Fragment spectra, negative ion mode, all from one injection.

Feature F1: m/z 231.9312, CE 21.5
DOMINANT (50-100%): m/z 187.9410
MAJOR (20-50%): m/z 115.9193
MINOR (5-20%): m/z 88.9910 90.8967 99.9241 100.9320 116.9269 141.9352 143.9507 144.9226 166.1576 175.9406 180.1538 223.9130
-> Reads as inorganic or metal-containing ion. Observed at 1298 s.

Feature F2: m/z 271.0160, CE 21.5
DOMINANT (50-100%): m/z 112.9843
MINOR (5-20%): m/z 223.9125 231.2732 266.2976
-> Reads as inorganic or metal-containing ion. Observed at 1302 s.

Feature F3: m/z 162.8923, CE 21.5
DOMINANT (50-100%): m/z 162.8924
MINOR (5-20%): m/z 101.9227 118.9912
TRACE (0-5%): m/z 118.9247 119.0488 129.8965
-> Reads as inorganic or metal-containing ion. A better scan would help confirm this. Observed at 1306 s.

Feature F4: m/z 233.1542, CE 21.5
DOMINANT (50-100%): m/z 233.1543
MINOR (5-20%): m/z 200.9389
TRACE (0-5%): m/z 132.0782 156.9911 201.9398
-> Reads as inorganic or metal-containing ion. A better scan would help confirm this. Observed at 1293 s.

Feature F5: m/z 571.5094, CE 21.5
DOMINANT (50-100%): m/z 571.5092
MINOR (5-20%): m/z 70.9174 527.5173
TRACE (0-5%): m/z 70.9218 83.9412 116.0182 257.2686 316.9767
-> Reads as inorganic or metal-containing ion. Observed at 1293 s.

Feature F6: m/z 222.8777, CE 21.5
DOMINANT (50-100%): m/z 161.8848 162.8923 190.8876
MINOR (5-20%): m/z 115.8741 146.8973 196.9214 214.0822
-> Reads as inorganic or metal-containing ion. Observed at 1304 s.

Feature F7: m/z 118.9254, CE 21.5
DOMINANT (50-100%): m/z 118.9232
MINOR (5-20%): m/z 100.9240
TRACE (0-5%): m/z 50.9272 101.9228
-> Reads as inorganic or metal-containing ion. A better scan would help confirm this. The spectrum may be mixed. Observed at 1300 s.

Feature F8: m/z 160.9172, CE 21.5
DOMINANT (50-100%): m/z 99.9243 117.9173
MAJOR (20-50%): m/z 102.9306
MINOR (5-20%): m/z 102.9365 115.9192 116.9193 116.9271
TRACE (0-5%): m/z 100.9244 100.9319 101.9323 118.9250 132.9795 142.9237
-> Reads as inorganic or metal-containing ion. The spectrum may be mixed. Observed at 1306 s.

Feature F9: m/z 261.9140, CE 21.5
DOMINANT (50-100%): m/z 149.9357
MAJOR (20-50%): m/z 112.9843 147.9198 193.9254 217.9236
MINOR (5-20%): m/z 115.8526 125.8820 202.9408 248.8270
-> Reads as inorganic or metal-containing ion. Observed at 1305 s.

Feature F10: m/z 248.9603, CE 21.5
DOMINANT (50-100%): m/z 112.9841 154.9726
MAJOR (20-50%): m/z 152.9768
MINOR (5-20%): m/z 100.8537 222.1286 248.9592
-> Reads as inorganic or metal-containing ion. Observed at 1301 s.

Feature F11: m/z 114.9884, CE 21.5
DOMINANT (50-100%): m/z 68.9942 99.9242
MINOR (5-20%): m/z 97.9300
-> Reads as inorganic or metal-containing ion. A better scan would help confirm this. The spectrum may be mixed. Observed at 1303 s.

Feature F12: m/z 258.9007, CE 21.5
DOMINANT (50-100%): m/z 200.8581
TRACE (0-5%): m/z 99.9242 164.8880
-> Reads as inorganic or metal-containing ion. A better scan would help confirm this. Observed at 1298 s.

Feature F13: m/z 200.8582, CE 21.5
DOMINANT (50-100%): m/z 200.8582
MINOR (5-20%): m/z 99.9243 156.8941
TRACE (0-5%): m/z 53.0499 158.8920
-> Reads as inorganic or metal-containing ion. Observed at 1303 s.

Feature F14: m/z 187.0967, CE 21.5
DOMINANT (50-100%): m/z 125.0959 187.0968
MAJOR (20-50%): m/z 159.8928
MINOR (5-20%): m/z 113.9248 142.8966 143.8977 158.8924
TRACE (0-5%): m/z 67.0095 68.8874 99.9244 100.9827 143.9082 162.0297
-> Reads as inorganic or metal-containing ion. A better scan would help confirm this. Observed at 1298 s.

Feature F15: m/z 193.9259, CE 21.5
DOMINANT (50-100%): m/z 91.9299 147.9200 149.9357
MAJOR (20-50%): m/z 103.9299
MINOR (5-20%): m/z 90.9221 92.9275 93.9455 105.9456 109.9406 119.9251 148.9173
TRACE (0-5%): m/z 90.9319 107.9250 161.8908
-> Reads as inorganic or metal-containing ion. Observed at 1299 s.

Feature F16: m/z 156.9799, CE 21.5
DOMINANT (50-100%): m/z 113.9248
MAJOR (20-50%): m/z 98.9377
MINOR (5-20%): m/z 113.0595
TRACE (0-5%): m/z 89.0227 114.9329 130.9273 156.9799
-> Reads as inorganic or metal-containing ion. Observed at 1302 s.

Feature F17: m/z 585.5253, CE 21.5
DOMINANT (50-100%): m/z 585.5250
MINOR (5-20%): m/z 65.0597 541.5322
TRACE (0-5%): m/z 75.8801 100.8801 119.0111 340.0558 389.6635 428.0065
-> Tentative composition C39H69O3-. A better scan would help confirm this. Observed at 1306 s.

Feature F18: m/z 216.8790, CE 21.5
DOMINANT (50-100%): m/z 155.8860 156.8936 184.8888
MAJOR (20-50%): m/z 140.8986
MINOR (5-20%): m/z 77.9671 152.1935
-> Reads as inorganic or metal-containing ion. Observed at 1299 s.

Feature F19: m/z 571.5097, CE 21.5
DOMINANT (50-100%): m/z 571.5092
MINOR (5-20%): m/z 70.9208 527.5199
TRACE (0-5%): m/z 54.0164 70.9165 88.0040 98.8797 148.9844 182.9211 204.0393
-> Reads as inorganic or metal-containing ion. Observed at 1303 s.

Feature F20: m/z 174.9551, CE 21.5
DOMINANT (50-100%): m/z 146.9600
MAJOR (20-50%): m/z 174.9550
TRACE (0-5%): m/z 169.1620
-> Reads as inorganic or metal-containing ion. A better scan would help confirm this. Observed at 1302 s.

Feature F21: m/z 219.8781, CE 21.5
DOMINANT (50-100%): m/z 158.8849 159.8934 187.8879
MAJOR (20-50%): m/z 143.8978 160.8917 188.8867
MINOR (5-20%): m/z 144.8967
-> Reads as inorganic or metal-containing ion. Observed at 1297 s.

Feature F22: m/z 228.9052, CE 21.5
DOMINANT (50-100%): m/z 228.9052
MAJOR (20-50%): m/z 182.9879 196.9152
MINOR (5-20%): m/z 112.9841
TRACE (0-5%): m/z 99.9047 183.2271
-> Reads as inorganic or metal-containing ion. Observed at 1300 s.

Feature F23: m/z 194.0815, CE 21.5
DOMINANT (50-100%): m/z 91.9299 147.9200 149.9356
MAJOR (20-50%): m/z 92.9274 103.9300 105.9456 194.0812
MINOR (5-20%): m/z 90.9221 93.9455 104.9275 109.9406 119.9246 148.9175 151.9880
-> Reads as inorganic or metal-containing ion. The spectrum may be mixed. Observed at 1303 s.

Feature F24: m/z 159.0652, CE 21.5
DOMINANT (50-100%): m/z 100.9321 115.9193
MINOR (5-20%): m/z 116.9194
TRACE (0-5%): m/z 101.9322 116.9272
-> Reads as inorganic or metal-containing ion. The spectrum may be mixed. Observed at 1305 s.

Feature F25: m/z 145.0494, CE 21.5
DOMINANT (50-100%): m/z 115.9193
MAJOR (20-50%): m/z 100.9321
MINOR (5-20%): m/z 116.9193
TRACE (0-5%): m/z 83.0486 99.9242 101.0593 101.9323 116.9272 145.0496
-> Reads as inorganic or metal-containing ion. The spectrum may be mixed. Observed at 1305 s.

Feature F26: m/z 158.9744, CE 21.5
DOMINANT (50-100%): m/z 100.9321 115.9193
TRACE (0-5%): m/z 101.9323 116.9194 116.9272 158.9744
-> Reads as inorganic or metal-containing ion. Observed at 1297 s.

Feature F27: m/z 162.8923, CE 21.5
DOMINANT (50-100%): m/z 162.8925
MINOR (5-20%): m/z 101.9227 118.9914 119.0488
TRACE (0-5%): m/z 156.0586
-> Reads as inorganic or metal-containing ion. A better scan would help confirm this. Observed at 1292 s.

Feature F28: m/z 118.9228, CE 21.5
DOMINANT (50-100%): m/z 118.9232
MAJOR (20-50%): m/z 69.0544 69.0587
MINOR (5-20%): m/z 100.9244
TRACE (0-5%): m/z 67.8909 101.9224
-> Reads as inorganic or metal-containing ion. A better scan would help confirm this. The spectrum may be mixed. Observed at 1303 s.

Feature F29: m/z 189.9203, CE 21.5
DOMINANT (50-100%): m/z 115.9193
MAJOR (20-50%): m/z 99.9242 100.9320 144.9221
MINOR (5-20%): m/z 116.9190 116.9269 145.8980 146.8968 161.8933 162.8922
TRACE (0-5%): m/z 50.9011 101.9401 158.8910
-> Reads as inorganic or metal-containing ion. Observed at 1302 s.

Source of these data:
Sample origin: Solanum lycopersicum
Mass spectrometer: Thermo Q Exactive Plus Orbitrap
Preparation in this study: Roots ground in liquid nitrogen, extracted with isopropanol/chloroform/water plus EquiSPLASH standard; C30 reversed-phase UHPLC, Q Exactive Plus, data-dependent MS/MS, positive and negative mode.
Sample metadata: extract: isopropanol/chloroform/methanol lipid extraction; treatment: hypoxia (48 h waterlogging); material: roots; method: C30 reversed phase, negative mode; strain: Moneymaker
Data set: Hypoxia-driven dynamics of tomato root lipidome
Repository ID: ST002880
